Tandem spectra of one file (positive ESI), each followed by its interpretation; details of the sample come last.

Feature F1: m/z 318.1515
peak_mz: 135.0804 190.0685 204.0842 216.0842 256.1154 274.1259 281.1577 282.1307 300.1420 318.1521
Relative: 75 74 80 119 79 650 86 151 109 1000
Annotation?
Mass differences fit H2O to 300.1420, 2 H2O to 282.1307. Candidate ion formulas, none certain: C18H24NO2S+ (71% of fragment height). The first would be C18H23NO2S as [M+H]+. Assuming C18H24NO2S+: peaks explained: 300.1420 C18H22NOS+, 282.1307 C18H20NS+, 274.1259 C16H20NOS+, 256.1154 C16H18NS+, 216.0842 C13H14NS+, 204.0842 C12H14NS+, 190.0685 C11H12NS+, 135.0804 C9H11O+. It comes off at 2.3 min.

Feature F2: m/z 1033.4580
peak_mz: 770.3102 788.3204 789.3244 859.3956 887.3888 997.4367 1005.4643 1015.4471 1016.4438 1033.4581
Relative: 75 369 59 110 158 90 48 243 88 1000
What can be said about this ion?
Mass differences fit H2O to 1015.4471, CO to 1005.4643, 2 H2O to 997.4367. It comes off at 2.3 min.

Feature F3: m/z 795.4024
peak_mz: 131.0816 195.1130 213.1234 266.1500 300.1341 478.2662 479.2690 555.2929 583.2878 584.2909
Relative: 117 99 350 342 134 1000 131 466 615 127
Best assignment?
Fragments with one fitting formula: 131.0816 C5H11N2O2+. It comes off at 2.4 min.

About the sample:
Organism: Streptomyces sp.
Mass spectrometer: Q Exactive
Method: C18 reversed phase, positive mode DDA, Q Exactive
Extract: methanol
Time: 14 days
Medium: ISP-2 agar
Material: culture extract
Study: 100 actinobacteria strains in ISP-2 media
